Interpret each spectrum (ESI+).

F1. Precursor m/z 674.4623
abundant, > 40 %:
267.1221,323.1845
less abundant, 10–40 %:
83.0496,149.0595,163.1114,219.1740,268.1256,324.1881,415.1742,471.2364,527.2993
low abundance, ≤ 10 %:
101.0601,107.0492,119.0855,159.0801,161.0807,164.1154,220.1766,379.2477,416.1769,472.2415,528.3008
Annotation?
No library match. No formula scored well. Small ions: 107.0492 C7H7O+, 83.0496 C5H7O+. Retention time: 20.0 min.

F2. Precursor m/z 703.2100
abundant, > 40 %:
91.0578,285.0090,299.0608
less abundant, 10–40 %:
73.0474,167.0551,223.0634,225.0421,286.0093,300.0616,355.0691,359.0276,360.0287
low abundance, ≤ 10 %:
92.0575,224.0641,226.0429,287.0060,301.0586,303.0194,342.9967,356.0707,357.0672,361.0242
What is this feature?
Reads as siloxane background ion. Retention time: 20.0 min.

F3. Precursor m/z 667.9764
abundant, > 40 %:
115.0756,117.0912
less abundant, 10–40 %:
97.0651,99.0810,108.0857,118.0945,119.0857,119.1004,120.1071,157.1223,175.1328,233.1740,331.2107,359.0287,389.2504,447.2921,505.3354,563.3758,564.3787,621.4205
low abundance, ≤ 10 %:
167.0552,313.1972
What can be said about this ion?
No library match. No formula scored well. Small ions: 119.0857 C9H11+, 117.0912 C6H13O2+, 115.0756 C6H11O2+, 99.0810 C6H11O+, 97.0651 C6H9O+. Retention time: 20.0 min.

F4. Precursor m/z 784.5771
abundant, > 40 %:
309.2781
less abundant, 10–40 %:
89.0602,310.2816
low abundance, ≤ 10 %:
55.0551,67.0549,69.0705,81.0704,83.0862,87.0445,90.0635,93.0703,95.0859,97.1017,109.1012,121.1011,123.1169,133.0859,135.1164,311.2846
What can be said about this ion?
Likely formula C40H78O13 ([M+NH4]+, ion C40H82NO13+). Retention time: 20.0 min.

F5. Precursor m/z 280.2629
abundant, > 40 %:
67.0549 [C5H7+],69.0706 [C5H9+],81.0704 [C6H9+ (loss of C12H25NO)],83.0860 [C6H11+ (loss of C12H23NO)],95.0860 [C7H11+ (loss of C11H23NO)],97.1016 [C7H13+ (loss of C11H21NO)],109.1014 [C8H13+ (loss of C10H21NO)],149.0232
less abundant, 10–40 %:
55.0550 [C4H7+],57.0707 [C4H9+],93.0704 [C7H9+ (loss of C11H25NO)],100.0761 [C5H10NO+ (loss of C13H24)],107.0858 [C8H11+ (loss of C10H23NO)],119.0856 [C9H11+ (loss of C9H23NO)],121.1013 [C9H13+ (loss of C9H21NO)],123.1169 [C9H15+ (loss of C9H19NO)],133.1011 [C10H13+ (loss of C8H21NO)],135.1167 [C10H15+ (loss of C8H19NO)],147.1166 [C11H15+ (loss of C7H19NO)],161.1322,245.2260,263.2365
Identity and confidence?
Tentatively the lipid FA 18:2 amide (C18H33NO, [M+H]+). Retention time: 20.0 min.

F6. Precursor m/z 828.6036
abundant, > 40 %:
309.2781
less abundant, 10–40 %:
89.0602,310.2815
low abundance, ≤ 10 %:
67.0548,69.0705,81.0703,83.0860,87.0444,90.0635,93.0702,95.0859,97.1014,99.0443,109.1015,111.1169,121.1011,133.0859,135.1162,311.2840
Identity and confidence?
Ion formula C42H86NO14+; adduct and structure open. Retention time: 20.1 min.

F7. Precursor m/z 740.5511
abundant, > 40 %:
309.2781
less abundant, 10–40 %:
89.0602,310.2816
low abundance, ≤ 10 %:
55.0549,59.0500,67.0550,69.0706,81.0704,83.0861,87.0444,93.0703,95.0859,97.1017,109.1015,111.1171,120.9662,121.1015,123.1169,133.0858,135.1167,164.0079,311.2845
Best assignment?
Likely formula C38H74O12 ([M+NH4]+, ion C38H78NO12+). Retention time: 20.1 min.

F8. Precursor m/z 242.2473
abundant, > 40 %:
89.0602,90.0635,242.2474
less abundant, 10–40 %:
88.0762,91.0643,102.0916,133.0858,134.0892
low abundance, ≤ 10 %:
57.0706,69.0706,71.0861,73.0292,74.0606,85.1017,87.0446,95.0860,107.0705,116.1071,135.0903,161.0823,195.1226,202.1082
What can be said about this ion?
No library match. No formula scored well. Small ions: 102.0916 C5H12NO+, 88.0762 C4H10NO+. Retention time: 20.1 min.

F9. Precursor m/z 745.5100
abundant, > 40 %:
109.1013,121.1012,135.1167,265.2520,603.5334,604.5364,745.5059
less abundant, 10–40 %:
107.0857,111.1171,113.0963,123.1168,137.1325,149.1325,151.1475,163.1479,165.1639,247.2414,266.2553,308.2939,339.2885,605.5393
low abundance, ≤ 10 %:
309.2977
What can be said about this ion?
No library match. No formula scored well. Small ions: 165.1639 C12H21+, 137.1325 C10H17+, 123.1168 C9H15+, 121.1012 C9H13+, 113.0963 C7H13O+, 111.1171 C8H15+, 109.1013 C8H13+, 107.0857 C8H11+. Retention time: 20.2 min.

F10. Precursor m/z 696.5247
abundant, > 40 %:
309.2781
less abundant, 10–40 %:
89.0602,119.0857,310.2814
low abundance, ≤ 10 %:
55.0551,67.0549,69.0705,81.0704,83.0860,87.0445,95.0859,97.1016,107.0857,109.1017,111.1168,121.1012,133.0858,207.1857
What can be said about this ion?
Ion formula C36H74NO11+; adduct and structure open. Retention time: 20.2 min.

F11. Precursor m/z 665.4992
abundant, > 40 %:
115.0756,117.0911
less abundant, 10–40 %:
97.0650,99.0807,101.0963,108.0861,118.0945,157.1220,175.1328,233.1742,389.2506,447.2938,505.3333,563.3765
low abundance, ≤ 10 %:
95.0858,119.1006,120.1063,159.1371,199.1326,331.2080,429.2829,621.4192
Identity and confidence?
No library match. No formula scored well. Small ions: 117.0911 C6H13O2+, 115.0756 C6H11O2+, 101.0963 C6H13O+, 99.0807 C6H11O+, 97.0650 C6H9O+. Retention time: 20.2 min.

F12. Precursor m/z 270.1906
abundant, > 40 %:
89.0602 [C4H9O2+ (loss of C7H19NO4)],133.0859 [C6H13O3+ (loss of C5H15NO3)]
less abundant, 10–40 %:
239.1485
low abundance, ≤ 10 %:
57.0707,69.0705,83.0859,87.0445,90.0635,107.0705,134.0893,151.0963 [C6H15O4+ (loss of C5H13NO2)],177.1120 [C8H17O4+ (loss of C3H11NO2)],195.1225,240.1521
Which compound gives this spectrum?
Tentatively 2,5,8,11,14-Pentaoxahexadecan-16-ol, COCCOCCOCCOCCOCCO or a related isomer (C11H24O6, [M+NH4]+). Retention time: 20.2 min.
Possible structures for C11H24O6 [M+NH4]+ (probability): 2,5,8,11,14-Pentaoxahexadecan-16-ol, COCCOCCOCCOCCOCCO (41%); none of these (59%)

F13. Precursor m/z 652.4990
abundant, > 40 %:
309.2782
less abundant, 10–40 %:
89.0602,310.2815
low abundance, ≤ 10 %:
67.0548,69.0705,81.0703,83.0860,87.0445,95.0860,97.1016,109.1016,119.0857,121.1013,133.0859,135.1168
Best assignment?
Ion formula C34H70NO10+; adduct and structure open. Retention time: 20.3 min.

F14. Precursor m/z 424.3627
abundant, > 40 %:
89.0602,149.0232
less abundant, 10–40 %:
57.0707 [C4H9+],71.0863 [C5H11+],85.1017 [C6H13+],95.0163,96.9957,133.0860
low abundance, ≤ 10 %:
69.0706 [C5H9+],73.0654 [C4H9O+],81.0008,81.0703 [C6H9+],83.0860,90.0636,97.1014,99.1170,107.0703,109.1015,149.0626,150.0266,177.1120,311.2390
What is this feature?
[M+NH4]+ of C22H46O6; probably Laureth-5, CCCCCCCCCCCCOCCOCCOCCOCCOCCO or a near isomer. Class: Organooxygen compounds. Retention time: 20.3 min.
Possible structures for C22H46O6 [M+NH4]+ (probability): Laureth-5, CCCCCCCCCCCCOCCOCCOCCOCCOCCO (36%); CCCCCCCCC(C)CCOCCOCCOCCOCCOCCO (5%); none of these (59%)

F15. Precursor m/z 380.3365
abundant, > 40 %:
89.0602
less abundant, 10–40 %:
57.0706 [C4H9+],71.0862 [C5H11+],85.1017 [C6H13+],133.0859
low abundance, ≤ 10 %:
69.0706,73.0655,86.1050,87.0445,90.0634,92.0463,97.1014,99.1171,100.0762,107.0705 [C4H11O3+],111.1170,134.0891,151.0964 [C6H15O4+],195.1224,338.3781
What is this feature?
[M+NH4]+ of C20H42O5; probably 3,6,9,12-Tetraoxatetracosan-1-ol, CCCCCCCCCCCCOCCOCCOCCOCCO or a near isomer. Retention time: 20.3 min.
Possible structures for C20H42O5 [M+NH4]+ (probability): 3,6,9,12-Tetraoxatetracosan-1-ol, CCCCCCCCCCCCOCCOCCOCCOCCO (81%); 2-[2-[2-[2-(5-methylundecoxy)ethoxy]ethoxy]ethoxy]ethanol, CCCCCCC(C)CCCCOCCOCCOCCOCCO (5%); none of these (14%)

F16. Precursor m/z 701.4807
abundant, > 40 %:
701.4799 [precursor]
less abundant, 10–40 %:
119.0857 [C9H11+],120.0891
low abundance, ≤ 10 %:
57.0707 [C4H9+],59.0499 [C3H7O+],69.0704,71.0862 [C5H11+],73.0292,85.1016 [C6H13+],87.0445,89.0602 [C4H9O2+],91.0581,105.0009,109.1015,133.0648,133.0865,285.0100,299.0623,310.2819,311.2834,419.2249,605.4220
Identity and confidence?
Tentatively CCCCCCCCC=CCCCCCCCC(=O)OCCOCCOCCOCCOCCOCCOCCOCCOCCO or a related isomer (C36H70O11, [M+Na]+). Another ion of the same compound would help confirm this. Retention time: 20.3 min.

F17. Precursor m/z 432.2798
abundant, > 40 %:
89.0602 [C4H9O2+]
less abundant, 10–40 %:
133.0859 [C6H13O3+],309.2780
low abundance, ≤ 10 %:
55.0186,57.0705,73.0653,87.0445 [C4H7O2+],89.0061,90.0635,107.0705,115.0214,131.0705,134.0892,143.0160,177.1119,310.2827,430.3192
What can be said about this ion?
[M+NH4]+ of C18H38O10; probably Nonaethylene glycol, OCCOCCOCCOCCOCCOCCOCCOCCOCCO or a near isomer. Retention time: 20.3 min.
Possible structures for C18H38O10 [M+NH4]+ (probability): Nonaethylene glycol, OCCOCCOCCOCCOCCOCCOCCOCCOCCO (42%); none of these (58%)

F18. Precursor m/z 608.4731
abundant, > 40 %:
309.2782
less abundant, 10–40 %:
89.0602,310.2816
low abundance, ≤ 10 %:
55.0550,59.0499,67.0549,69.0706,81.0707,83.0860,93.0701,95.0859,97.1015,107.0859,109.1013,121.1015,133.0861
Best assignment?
Likely formula C32H62O9 ([M+NH4]+, ion C32H66NO9+). Retention time: 20.4 min.

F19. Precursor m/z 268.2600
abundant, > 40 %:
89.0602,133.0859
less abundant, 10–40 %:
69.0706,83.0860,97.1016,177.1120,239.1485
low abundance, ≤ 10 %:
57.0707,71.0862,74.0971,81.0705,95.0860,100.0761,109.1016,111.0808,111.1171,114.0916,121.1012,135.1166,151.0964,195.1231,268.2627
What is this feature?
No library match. No formula scored well. Retention time: 20.5 min.

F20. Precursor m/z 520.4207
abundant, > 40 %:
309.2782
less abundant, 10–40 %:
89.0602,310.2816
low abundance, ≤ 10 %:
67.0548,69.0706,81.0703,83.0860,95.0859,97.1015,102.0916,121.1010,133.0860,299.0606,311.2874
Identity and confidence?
Likely formula C28H54O7 ([M+NH4]+, ion C28H58NO7+). Some main peaks are unassigned, so the spectrum may be mixed. Retention time: 20.5 min.

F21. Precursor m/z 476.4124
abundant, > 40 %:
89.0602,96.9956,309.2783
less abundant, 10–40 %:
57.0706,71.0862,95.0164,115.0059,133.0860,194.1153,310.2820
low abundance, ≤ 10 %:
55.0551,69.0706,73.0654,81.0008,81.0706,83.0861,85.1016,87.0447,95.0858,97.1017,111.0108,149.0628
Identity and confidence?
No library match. No formula scored well. Small ions: 133.0860 C6H13O3+, 89.0602 C4H9O2+, 83.0861 C6H11+, 71.0862 C5H11+, 69.0706 C5H9+. Commonly read as 133.0860 (polyethylene glycol unit), 89.0602 (polyethylene glycol unit), though other structures fit. Retention time: 20.5 min.

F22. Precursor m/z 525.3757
abundant, > 40 %:
525.3749 [precursor]
less abundant, 10–40 %:
89.0602
low abundance, ≤ 10 %:
57.0706 [C4H9+],62.9038,69.0702 [C5H9+],71.0862 [C5H11+],81.0703 [C6H9+],85.1015 [C6H13+],87.0444 [C4H7O2+],96.9951,109.1012 [C8H13+],115.0051,121.1015 [C9H13+],133.0857,154.8526,163.1529,177.1125,184.0736,219.1716,261.1302,447.3438
Which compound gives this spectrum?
Likely formula C28H54O7 ([M+Na]+, ion C28H54NaO7+). Class: Fatty Acyls. Another ion of the same compound would help confirm this. Retention time: 20.5 min.

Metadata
Organism: Theonella swinhoei
Instrument: Q Exactive
Preparation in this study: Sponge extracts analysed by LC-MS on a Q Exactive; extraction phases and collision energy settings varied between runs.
Title: Theonella swinhoei (white chemotype)
Repository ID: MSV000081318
